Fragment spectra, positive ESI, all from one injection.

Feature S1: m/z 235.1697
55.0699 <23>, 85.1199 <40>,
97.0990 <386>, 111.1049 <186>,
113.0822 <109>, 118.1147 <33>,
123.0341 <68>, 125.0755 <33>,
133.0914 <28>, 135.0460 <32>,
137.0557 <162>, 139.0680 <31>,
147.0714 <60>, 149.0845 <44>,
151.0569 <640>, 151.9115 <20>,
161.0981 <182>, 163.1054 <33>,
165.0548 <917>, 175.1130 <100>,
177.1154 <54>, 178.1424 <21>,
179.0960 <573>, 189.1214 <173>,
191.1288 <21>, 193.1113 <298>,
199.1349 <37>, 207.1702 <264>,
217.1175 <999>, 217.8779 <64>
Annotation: Ion formula C15H23O2+; adduct and structure open. A better scan would help confirm this. Much of the strong signal is not assigned to this ion. RT 765 s.

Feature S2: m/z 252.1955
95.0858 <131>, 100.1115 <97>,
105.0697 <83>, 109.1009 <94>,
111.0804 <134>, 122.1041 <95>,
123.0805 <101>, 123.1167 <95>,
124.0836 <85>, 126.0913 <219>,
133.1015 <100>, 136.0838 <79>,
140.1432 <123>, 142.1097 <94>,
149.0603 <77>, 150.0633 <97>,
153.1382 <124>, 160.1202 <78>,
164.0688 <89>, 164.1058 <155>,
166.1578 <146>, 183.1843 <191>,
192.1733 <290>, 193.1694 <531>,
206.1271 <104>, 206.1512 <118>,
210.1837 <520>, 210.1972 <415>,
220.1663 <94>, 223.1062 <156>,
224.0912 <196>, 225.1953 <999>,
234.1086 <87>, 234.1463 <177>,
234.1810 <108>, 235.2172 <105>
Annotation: Low-mass fragments fit 166.1578 C11H20N+, 140.1432 C9H18N+, 133.1015 C10H13+, 126.0913 C7H12NO+, 123.1167 C9H15+, 123.0805 C8H11O+, 111.0804 C7H11O+, 109.1009 C8H13+, 105.0697 C8H9+, 100.1115 C6H14N+, 95.0858 C7H11+. RT 737 s.

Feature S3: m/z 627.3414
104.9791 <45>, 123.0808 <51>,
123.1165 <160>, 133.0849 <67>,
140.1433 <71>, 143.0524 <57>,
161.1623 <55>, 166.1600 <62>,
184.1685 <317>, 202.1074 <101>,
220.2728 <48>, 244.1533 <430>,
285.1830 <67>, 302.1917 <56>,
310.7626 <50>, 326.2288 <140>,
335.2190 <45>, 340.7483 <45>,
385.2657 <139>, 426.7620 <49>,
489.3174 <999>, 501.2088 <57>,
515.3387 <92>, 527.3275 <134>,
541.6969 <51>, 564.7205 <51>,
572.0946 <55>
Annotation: Low-mass fragments fit 140.1433 C9H18N+, 123.1165 C9H15+, 123.0808 C8H11O+. RT 784 s.

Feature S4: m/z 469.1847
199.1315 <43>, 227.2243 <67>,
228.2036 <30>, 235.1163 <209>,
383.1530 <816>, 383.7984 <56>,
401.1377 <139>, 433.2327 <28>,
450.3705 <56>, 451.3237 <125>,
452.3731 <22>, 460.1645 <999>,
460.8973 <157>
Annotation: Tentative composition C26H29O8+. A better scan would help confirm this. Much of the strong signal is not assigned to this ion. RT 822 s.

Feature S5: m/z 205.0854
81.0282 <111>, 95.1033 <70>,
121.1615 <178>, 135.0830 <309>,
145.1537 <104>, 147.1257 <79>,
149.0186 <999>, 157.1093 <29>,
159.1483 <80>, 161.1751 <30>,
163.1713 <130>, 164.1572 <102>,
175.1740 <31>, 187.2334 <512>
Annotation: Ion formula C12H13O3+; adduct and structure open. A better scan would help confirm this. Much of the strong signal is not assigned to this ion. RT 833 s.

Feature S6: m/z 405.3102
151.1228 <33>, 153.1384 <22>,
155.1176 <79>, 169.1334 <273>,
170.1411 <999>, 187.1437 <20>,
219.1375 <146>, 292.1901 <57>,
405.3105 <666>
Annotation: Ranked ion formulas (unconfirmed): C24H41N2O3+ (score 0.90, explains 100%). If right, neutral C24H40N2O3, [M+H]+. Under C24H41N2O3+: peaks explained: 292.1901 C17H26NO3+, 219.1375 C14H19O2+, 169.1334 C9H17N2O+, 155.1176 C8H15N2O+. RT 797 s.

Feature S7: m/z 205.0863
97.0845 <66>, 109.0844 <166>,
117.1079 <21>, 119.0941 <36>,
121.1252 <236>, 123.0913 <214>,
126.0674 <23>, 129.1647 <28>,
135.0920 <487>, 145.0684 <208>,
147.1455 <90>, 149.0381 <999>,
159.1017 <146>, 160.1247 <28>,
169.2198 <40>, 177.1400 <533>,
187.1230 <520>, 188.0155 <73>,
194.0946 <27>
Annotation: Tentative composition C12H13O3+. A better scan would help confirm this. Much of the strong signal is not assigned to this ion. RT 772 s.

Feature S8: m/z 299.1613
99.0914 <21>, 100.0755 <14>,
109.1008 <7>, 117.1019 <9>,
121.0645 <17> "C8H9O+ loss of C9H15NaO2", 123.1165 <7>,
135.0800 <12> "C9H11O+ loss of C8H13NaO2", 149.0592 <66> "C9H9O2+ loss of C8H15NaO",
149.0956 <37> "C10H13O+ loss of C7H11NaO2", 155.0676 <7>,
169.1333 <11>, 177.0905 <228> "C11H13O2+ loss of C6H11NaO",
177.1253 <7>, 187.1111 <12> "C13H15O+ loss of C4H9NaO2",
197.1143 <9>, 201.1273 <7>,
215.1072 <7>, 215.1427 <8>,
225.1454 <15>, 229.1205 <6>,
239.1584 <9>, 240.2309 <16>,
241.1573 <11> "C17H21O+ loss of H3NaO2", 243.1005 <5>,
243.1368 <17> "C16H19O2+ loss of CH5NaO", 256.2624 <18>,
257.1538 <6>, 257.1894 <6>,
257.2664 <7>, 271.1302 <6>,
271.2053 <7>, 271.2723 <6>,
281.1890 <15>, 299.1614 <999> "precursor"
Annotation: Tentative composition C17H24NaO3+. Another ion of the same compound would help confirm this. RT 718 s.

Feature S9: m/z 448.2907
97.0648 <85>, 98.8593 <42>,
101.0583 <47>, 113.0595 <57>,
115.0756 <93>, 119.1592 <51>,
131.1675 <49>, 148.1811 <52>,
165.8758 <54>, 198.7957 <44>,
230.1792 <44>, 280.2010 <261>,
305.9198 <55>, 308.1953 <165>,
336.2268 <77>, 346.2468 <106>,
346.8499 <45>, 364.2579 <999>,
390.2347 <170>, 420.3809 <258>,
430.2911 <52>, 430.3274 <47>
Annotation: Low-mass fragments fit 115.0756 C6H11O2+, 113.0595 C6H9O2+, 97.0648 C6H9O+. RT 725 s.

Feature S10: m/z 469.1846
149.0229 <999> "C8H5O3+", 167.0334 <32>,
199.0748 <60> "C13H11O2+", 217.0854 <479> "C13H13O3+",
235.0959 <205> "C13H15O4+", 253.1059 <29>,
297.0382 <34>, 303.1584 <37>,
383.1116 <698> "C21H19O7+ loss of C5H10O", 413.0538 <30>,
469.1849 <297> "precursor"
Annotation: Tentative composition C26H29O8+. RT 730 s.

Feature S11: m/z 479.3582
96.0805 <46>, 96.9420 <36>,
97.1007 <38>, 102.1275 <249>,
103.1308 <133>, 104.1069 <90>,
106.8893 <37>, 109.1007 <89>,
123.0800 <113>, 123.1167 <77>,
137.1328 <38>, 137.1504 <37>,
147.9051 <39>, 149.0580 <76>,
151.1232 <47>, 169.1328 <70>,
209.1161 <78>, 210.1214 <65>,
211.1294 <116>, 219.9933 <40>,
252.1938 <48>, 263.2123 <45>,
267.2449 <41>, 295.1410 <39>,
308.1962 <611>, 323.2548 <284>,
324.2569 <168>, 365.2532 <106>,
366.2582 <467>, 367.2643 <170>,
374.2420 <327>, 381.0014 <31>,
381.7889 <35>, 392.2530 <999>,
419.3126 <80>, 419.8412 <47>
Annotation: Low-mass fragments fit 123.1167 C9H15+, 109.1007 C8H13+, 104.1069 C5H14NO+, 102.1275 C6H16N+. RT 709 s.

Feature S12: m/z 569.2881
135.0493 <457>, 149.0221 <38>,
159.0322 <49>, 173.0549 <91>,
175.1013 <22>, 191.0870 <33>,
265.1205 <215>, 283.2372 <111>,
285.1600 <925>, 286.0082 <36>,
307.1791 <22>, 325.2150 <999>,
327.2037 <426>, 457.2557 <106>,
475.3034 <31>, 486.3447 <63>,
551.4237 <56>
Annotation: Tentative composition C36H41O6+. A better scan would help confirm this. Much of the strong signal is not assigned to this ion. RT 751 s.

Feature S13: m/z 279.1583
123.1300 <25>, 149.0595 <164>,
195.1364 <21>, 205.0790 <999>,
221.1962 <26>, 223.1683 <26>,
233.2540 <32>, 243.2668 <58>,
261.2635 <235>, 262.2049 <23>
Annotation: Ion formula C16H23O4+; adduct and structure open. A better scan would help confirm this. Much of the strong signal is not assigned to this ion. RT 778 s.

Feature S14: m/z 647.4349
91.0540 <22>, 93.0699 <43> "C7H9+",
107.0854 <24>, 118.0773 <23>,
119.0487 <48> "C8H7O+", 119.0850 <47> "C9H11+",
121.0645 <648> "C8H9O+", 121.1000 <23>,
123.0795 <24>, 131.0700 <58> "C6H11O3+",
133.0855 <735> "C6H13O3+", 135.0800 <73> "C9H11O+",
135.1163 <29>, 140.1433 <25>,
147.0799 <367> "C10H11O+", 149.0955 <148> "C10H13O+",
159.1162 <36>, 163.1109 <59> "C11H15O+",
165.0905 <226> "C10H13O2+", 173.0959 <24>,
177.1115 <79> "C8H17O4+", 177.1266 <94> "C12H17O+",
191.1058 <26>, 209.1155 <36>,
233.1893 <999> "C16H25O+", 259.2045 <38>,
277.2155 <610> "C18H29O2+", 563.3672 <36>,
647.4265 <28>
Annotation: [M+H]+ of C34H62O11; a weak lead is Oxtoxynol-10, CC(C)(C)CC(C)(C)c1ccc(OCCOCCOCCOCCOCCOCCOCCOCCOCCOCCO)cc1 or something close to it. RT 791 s.
Structure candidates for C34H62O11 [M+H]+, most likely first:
  Oxtoxynol-10, CC(C)(C)CC(C)(C)c1ccc(OCCOCCOCCOCCOCCOCCOCCOCCOCCOCCO)cc1: 0.38
  CCCCCCCCc1ccc(OCCOCCOCCOCCOCCOCCOCCOCCOCCOCCO)cc1: 0.10
  CC(C)(C)CC(C)(C)c1ccccc1OCCOCCOCCOCCOCCOCCOCCOCCOCCOCCO: 0.04
  not listed: 0.48

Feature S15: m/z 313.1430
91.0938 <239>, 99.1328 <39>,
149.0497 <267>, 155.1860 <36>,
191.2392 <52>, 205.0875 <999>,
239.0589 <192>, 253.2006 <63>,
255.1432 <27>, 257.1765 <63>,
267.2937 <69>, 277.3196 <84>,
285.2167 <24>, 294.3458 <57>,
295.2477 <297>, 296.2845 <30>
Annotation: Ion formula C19H21O4+; adduct and structure open. A better scan would help confirm this. RT 762 s.

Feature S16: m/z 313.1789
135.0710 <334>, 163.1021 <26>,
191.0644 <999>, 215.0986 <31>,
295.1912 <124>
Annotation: Ion formula C20H25O3+; adduct and structure open. A better scan would help confirm this. Much of the strong signal is not assigned to this ion. RT 829 s.

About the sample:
Sample origin: Homo sapiens
MS platform: LTQ Orbitrap Velos
Preparation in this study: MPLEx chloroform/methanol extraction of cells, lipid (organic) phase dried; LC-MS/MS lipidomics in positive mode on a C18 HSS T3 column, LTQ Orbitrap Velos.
Run details: material: primary lung fibroblasts; method: lipidomics LC-MS/MS, HSST3 column, positive mode; time: 24 h; treatment: mock infection (control)
Data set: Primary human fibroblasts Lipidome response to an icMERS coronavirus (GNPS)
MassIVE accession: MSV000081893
